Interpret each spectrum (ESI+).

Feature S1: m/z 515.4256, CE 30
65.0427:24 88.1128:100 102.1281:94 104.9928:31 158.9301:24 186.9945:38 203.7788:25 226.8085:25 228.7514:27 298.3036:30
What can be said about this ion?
Unassigned. Observed at 287 s.

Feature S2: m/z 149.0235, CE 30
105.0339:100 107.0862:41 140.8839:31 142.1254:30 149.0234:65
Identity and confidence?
Ion formula probably C8H5O3+. A better scan would help confirm this. Observed at 287 s.

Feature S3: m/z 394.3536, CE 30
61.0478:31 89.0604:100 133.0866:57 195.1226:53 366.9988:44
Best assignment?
Ion C21H48NO5+, likely [M+NH4]+ of C21H44O5; structure open. A better scan would help confirm this. Estimated probability 0.91. Observed at 279 s.
Possible structures for C21H44O5 [M+NH4]+ (probability): 2-[2-[2-(2-tridecoxyethoxy)ethoxy]ethoxy]ethanol, CCCCCCCCCCCCCOCCOCCOCCOCCO 0.12; 2-[2-[2-(2-tridecan-7-yloxyethoxy)ethoxy]ethoxy]ethanol, CCCCCCC(CCCCCC)OCCOCCOCCOCCO 0.06; CCCCCCCCCCCC(C)OCCOCCOCCOCCO (in silico) 0.04; not listed 0.78

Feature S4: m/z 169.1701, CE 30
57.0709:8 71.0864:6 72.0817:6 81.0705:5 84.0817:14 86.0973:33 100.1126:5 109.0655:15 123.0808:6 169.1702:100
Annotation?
Peaks explained: 86.0973 C5H12N+, 84.0817 C5H10N+, 72.0817 C4H10N+, 57.0709 C4H9+. Ion C10H21N2+, likely [M+H]+ of C10H20N2; structure open. Estimated probability 0.73. Observed at 278 s.

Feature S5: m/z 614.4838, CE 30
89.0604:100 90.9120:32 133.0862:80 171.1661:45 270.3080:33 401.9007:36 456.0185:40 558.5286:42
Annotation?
Ion formula probably C31H68NO10+. A better scan would help confirm this. Much of the strong signal is not assigned to this ion. Observed at 281 s.

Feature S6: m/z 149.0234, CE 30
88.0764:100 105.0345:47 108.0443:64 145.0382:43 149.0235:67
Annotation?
Ion formula probably C8H5O3+. A better scan would help confirm this. The spectrum may be mixed. Observed at 297 s.

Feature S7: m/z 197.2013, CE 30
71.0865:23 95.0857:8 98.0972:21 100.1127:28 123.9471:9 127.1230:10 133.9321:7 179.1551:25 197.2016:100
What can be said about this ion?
Fragments: 127.1230 C7H15N2+, 100.1127 C6H14N+, 98.0972 C6H12N+, 71.0865 C5H11+. Ion formula probably C12H25N2+. Estimated probability 0.82. Observed at 277 s.

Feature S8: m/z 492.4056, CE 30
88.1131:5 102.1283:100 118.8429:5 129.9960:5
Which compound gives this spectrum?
Ion formula probably C30H54NO4+. A better scan would help confirm this. Estimated probability 0.76. Observed at 279 s.

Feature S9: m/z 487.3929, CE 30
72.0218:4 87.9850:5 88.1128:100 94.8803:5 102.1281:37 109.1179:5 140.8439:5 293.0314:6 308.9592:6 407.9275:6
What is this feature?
Not annotated. Observed at 282 s.

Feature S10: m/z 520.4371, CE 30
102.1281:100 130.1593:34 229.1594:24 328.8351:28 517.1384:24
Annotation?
Ranked ion formulas (unconfirmed): C32H58NO4+ (score 0.27, explains 67%). Observed at 279 s.

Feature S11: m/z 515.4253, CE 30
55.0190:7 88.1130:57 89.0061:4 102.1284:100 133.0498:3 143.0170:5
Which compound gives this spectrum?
No confident match or formula. Observed at 278 s.

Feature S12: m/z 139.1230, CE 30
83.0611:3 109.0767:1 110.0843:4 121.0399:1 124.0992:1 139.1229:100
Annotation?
Fragment formulas: 109.0767 C6H9N2+, 83.0611 C4H7N2+. Ion C8H15N2+, likely [M+H]+ of C8H14N2; structure open. Estimated probability 0.81. Observed at 287 s.

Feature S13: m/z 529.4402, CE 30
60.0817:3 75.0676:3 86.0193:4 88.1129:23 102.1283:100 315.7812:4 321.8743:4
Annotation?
Unassigned. Observed at 282 s.

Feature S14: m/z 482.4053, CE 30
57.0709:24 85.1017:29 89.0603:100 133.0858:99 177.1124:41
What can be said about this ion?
Ion C25H56NO7+, likely [M+NH4]+ of C25H52O7; structure open. A better scan would help confirm this. Estimated probability 0.92. Observed at 284 s.
Possible structures for C25H52O7 [M+NH4]+ (probability): CCCCCCCCCCCCCOCCOCCOCCOCCOCCOCCO 0.43; not listed 0.57

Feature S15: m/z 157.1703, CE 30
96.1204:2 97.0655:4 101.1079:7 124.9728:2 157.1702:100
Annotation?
Ion formula probably C9H21N2+. A better scan would help confirm this. Observed at 279 s.

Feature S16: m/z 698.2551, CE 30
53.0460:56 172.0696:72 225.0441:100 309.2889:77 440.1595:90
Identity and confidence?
Likely siloxane background ion. A better scan would help confirm this. Estimated probability 0.93. Observed at 287 s.

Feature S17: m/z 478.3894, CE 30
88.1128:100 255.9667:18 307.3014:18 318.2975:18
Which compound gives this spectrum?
Ion formula C29H52NO4+; adduct and structure open. A better scan would help confirm this. Estimated probability 0.95. Observed at 292 s.

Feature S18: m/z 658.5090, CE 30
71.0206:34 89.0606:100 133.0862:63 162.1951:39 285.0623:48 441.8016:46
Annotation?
Fragments: 133.0862 C6H13O3+, 89.0606 C4H9O2+. Ion C33H72NO11+, likely [M+NH4]+ of C33H68O11; structure open. Observed at 283 s.

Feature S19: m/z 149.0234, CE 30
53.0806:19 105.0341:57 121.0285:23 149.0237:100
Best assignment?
Assigned ions: 121.0285 C7H5O2+, 105.0341 C7H5O+. Ion formula probably C8H5O3+. May be an in-source fragment. Estimated probability 0.88. Observed at 277 s.

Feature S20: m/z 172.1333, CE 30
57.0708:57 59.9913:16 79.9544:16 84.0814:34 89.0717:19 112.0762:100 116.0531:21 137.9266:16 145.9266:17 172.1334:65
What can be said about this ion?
Ion formula probably C9H18NO2+. The call may need more than this one scan. Estimated probability 0.64. The spectrum may be mixed. Observed at 281 s.

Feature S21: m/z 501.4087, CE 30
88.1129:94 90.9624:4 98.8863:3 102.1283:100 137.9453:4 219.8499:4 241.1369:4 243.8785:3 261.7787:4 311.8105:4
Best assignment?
Not annotated. Observed at 282 s.

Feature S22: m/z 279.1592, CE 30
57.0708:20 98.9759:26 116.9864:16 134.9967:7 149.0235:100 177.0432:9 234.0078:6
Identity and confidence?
Fragment formulas: 149.0235 C8H5O3+, 57.0708 C4H9+. Ion C16H23O4+, likely [M+H]+ of C16H22O4; structure open. Class: Benzene and substituted derivatives. Estimated probability 0.99. Observed at 285 s.
Possible structures for C16H22O4 [M+H]+ (probability): MEHP, CCCCC(CC)COC(=O)c1ccccc1C(=O)O 0.30; Dibutyl phthalate, CCCCOC(=O)c1ccccc1C(=O)OCCCC 0.08; Octyl hydrogen phthalate, CCCCCCCCOC(=O)c1ccccc1C(=O)O 0.06; Diisobutyl phthalate, CC(C)COC(=O)c1ccccc1C(=O)OCC(C)C 0.04; not listed 0.52

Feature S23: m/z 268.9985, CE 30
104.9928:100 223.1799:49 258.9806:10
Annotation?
Reads as salt cluster ion (C6H9O6Na4+). A better scan would help confirm this. Estimated probability 0.95. The spectrum may be mixed. Observed at 284 s.

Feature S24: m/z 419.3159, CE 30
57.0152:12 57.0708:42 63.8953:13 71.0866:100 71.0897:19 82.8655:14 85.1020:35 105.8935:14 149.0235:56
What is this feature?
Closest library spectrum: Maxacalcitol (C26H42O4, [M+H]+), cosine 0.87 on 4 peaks; too weak to name it. Ranked ion formulas (unconfirmed): C26H43O4+ (score 0.62, explains 61%). The first would be C26H42O4 as [M+H]+. Assuming C26H43O4+: fragments: 149.0235 C8H5O3+, 85.1020 C6H13+, 71.0866 C5H11+, 57.0708 C4H9+. Observed at 290 s.

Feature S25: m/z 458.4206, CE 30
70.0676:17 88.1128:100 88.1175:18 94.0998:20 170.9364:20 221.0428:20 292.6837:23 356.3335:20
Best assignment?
Ranked ion formulas (unconfirmed): C27H56NO4+ (score 0.39, explains 35%). Observed at 292 s.

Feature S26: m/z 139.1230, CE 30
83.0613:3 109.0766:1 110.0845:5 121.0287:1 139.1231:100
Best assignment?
Ion C8H15N2+, likely [M+H]+ of C8H14N2; structure open. Estimated probability 0.81. Observed at 278 s.

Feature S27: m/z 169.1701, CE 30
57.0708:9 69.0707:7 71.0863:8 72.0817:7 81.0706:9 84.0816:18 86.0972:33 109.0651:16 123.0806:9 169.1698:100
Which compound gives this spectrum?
Assigned ions: 86.0972 C5H12N+, 84.0816 C5H10N+, 81.0706 C6H9+. Ion C10H21N2+, likely [M+H]+ of C10H20N2; structure open. Estimated probability 0.73. Observed at 287 s.

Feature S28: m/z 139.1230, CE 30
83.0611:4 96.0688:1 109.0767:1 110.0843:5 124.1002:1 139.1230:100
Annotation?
Ion formula C8H15N2+; adduct and structure open. Estimated probability 1.00. Observed at 296 s.
Possible structures (probability): C4mim, CCCCn1cc[n+](C)c1 as [M]+ 0.20; 5-butan-2-yl-2-methyl-1H-imidazole, CCC(C)c1cnc(C)[nH]1 as [M+H]+ 0.09; 5-butan-2-yl-1-methylimidazole, CCC(C)c1cncn1C as [M+H]+ 0.05; not listed 0.66

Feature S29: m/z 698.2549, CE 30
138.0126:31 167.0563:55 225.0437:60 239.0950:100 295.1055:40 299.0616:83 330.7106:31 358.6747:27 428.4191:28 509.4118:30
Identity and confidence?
Likely siloxane background ion. A better scan would help confirm this. Estimated probability 0.93. Observed at 277 s.

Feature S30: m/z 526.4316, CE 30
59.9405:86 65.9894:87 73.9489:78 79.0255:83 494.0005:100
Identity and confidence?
Ion formula C27H60NO8+; adduct and structure open. A better scan would help confirm this. Much of the strong signal is not assigned to this ion. Observed at 294 s.

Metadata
Organism: Homo sapiens
MS platform: Thermo Q Exactive Orbitrap
Run details: extract: methanol; material: whole blood; method: reversed-phase C18, positive mode; clinical group: healthy control; sample source: Whole blood; chromatography: Reversed phase; Phenomenex Kinetex C18 (30 x 2.1mm,1.7um)
Project: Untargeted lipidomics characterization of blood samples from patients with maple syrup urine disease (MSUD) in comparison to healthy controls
